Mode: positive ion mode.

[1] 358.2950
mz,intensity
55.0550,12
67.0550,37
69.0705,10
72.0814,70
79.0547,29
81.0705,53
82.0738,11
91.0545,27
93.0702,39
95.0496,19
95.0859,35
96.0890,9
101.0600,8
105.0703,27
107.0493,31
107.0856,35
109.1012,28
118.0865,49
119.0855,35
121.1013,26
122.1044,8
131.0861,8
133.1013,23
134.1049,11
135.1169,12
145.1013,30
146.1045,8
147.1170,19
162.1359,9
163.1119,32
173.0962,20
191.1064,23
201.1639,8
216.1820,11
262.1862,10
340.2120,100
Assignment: Tentative composition C20H40NO4+. A better scan would help confirm this. Confidence 0.85. RT 303 s.
Assigned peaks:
55.0550 C4H7+
67.0550 C5H7+
69.0705 C5H9+
72.0814 C4H10N+
79.0547 C6H7+
81.0705 C6H9+
91.0545 C7H7+
93.0702 C7H9+
95.0496 C6H7O+
95.0859 C7H11+
101.0600 C5H9O2+
105.0703 C8H9+
107.0493 C7H7O+
107.0856 C8H11+
109.1012 C8H13+
118.0865 C5H12NO2+
119.0855 C9H11+
121.1013 C9H13+
131.0861 C10H11+
133.1013 C10H13+
135.1169 C10H15+
145.1013 C11H13+
147.1170 C11H15+
163.1119 C11H15O+
173.0962 C12H13O+
191.1064 C12H15O2+

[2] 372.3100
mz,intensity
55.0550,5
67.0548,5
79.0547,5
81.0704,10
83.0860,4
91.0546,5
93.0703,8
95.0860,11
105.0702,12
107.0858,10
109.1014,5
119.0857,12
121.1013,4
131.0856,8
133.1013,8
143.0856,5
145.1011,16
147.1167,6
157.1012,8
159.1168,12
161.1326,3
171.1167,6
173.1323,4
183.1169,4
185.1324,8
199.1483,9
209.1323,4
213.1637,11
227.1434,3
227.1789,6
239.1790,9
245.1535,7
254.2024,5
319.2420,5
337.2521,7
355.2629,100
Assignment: Ion formula C21H42NO4+; adduct and structure open. A better scan would help confirm this. Some main peaks are unassigned, so the spectrum may be mixed. RT 303 s.

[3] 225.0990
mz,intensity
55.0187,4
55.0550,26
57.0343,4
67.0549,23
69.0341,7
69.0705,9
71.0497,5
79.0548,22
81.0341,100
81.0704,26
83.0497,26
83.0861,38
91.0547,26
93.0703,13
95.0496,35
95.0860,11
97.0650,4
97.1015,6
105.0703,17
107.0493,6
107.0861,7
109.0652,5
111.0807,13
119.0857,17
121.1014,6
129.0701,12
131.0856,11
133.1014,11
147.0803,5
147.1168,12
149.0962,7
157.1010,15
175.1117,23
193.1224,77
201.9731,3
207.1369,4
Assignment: Fragments with one fitting formula: 133.1014 C10H13+, 129.0701 C10H9+, 121.1014 C9H13+, 119.0857 C9H11+, 107.0861 C8H11+, 105.0703 C8H9+, 95.0860 C7H11+, 93.0703 C7H9+, 91.0547 C7H7+, 83.0861 C6H11+, 81.0704 C6H9+, 79.0548 C6H7+, 69.0705 C5H9+, 67.0549 C5H7+, 55.0550 C4H7+. Possible markers: 91.0547 (benzyl or tropylium). RT 304 s.

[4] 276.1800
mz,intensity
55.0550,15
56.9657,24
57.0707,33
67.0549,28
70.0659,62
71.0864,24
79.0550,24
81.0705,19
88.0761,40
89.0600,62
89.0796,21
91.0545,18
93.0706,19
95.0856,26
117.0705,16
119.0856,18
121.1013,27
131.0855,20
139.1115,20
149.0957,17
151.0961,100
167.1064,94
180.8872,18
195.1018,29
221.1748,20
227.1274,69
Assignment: Tentative composition C13H26NO5+. Confidence 0.84. RT 316 s.
Assigned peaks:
55.0550 C4H7+
57.0707 C4H9+
67.0549 C5H7+
71.0864 C5H11+
79.0550 C6H7+
81.0705 C6H9+
89.0600 C4H9O2+
91.0545 C7H7+
93.0706 C7H9+
95.0856 C7H11+
117.0705 C9H9+
119.0856 C9H11+
121.1013 C9H13+
131.0855 C10H11+
139.1115 C9H15O+
149.0957 C10H13O+
151.0961 C6H15O4+
167.1064 C10H15O2+
195.1018 C11H15O3+
221.1748 C11H25O4+
227.1274 C12H19O4+

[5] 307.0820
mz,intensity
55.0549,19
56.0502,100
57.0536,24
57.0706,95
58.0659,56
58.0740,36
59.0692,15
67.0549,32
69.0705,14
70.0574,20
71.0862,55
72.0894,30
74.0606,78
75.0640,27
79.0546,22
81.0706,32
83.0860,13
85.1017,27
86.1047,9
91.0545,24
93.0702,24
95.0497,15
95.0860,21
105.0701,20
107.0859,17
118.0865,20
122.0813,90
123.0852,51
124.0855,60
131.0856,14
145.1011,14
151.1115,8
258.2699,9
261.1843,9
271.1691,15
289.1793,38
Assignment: Tentative composition C15H15O7+. The call may need more than this one scan. RT 331 s.

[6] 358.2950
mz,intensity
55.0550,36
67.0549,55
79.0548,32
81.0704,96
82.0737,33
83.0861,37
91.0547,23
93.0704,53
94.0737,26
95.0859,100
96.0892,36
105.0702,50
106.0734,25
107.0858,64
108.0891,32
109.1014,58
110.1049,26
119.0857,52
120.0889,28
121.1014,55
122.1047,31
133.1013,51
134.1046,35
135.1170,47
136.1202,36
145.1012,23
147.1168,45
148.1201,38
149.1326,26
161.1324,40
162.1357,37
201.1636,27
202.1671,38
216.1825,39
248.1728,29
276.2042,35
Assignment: Tentative composition C20H40NO4+. A better scan would help confirm this. Confidence 0.75. RT 332 s.
Assigned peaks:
55.0550 C4H7+
67.0549 C5H7+
79.0548 C6H7+
81.0704 C6H9+
83.0861 C6H11+
91.0547 C7H7+
93.0704 C7H9+
95.0859 C7H11+
105.0702 C8H9+
107.0858 C8H11+
109.1014 C8H13+
119.0857 C9H11+
121.1014 C9H13+
133.1013 C10H13+
135.1170 C10H15+
145.1012 C11H13+
147.1168 C11H15+
149.1326 C11H17+
161.1324 C12H17+

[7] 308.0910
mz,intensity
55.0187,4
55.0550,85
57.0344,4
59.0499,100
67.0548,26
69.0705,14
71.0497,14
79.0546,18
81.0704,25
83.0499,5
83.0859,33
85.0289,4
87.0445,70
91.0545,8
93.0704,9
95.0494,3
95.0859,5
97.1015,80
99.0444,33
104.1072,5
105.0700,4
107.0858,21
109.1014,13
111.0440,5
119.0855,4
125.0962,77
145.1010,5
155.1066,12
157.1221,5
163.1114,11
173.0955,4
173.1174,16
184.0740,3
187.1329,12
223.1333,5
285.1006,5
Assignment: Fragments with one fitting formula: 109.1014 C8H13+, 107.0858 C8H11+, 97.1015 C7H13+, 95.0859 C7H11+, 93.0704 C7H9+, 91.0545 C7H7+, 87.0445 C4H7O2+, 83.0859 C6H11+, 81.0704 C6H9+, 79.0546 C6H7+, 69.0705 C5H9+, 67.0548 C5H7+, 59.0499 C3H7O+, 55.0550 C4H7+. Candidate ion formulas, none certain: C10H18N3O6S+ (100% of fragment height). RT 333 s.

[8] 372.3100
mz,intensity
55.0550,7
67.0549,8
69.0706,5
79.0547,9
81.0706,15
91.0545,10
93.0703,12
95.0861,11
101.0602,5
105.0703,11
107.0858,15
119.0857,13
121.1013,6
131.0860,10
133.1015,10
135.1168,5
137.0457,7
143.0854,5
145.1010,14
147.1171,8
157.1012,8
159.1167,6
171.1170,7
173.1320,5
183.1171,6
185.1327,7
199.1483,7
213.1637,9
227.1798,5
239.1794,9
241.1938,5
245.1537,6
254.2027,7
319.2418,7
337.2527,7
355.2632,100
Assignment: Ion formula C21H42NO4+; adduct and structure open. A better scan would help confirm this. Confidence 0.91. RT 333 s.
Assigned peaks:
55.0550 C4H7+
67.0549 C5H7+
69.0706 C5H9+
79.0547 C6H7+
81.0706 C6H9+
91.0545 C7H7+
93.0703 C7H9+
95.0861 C7H11+
101.0602 C5H9O2+
105.0703 C8H9+
107.0858 C8H11+
119.0857 C9H11+
121.1013 C9H13+
131.0860 C10H11+
133.1015 C10H13+
135.1168 C10H15+
143.0854 C11H11+
145.1010 C11H13+
147.1171 C11H15+
157.1012 C12H13+
159.1167 C12H15+
171.1170 C13H15+
173.1320 C13H17+
183.1171 C14H15+
185.1327 C14H17+
199.1483 C15H19+
241.1938 C18H25+

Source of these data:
Source: Papio
Mass spectrometer: Q Exactive
Preparation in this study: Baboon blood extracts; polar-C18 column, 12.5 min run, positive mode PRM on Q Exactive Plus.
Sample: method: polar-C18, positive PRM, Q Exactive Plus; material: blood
Title: Massive UTEP BB Pos PRM 04192019
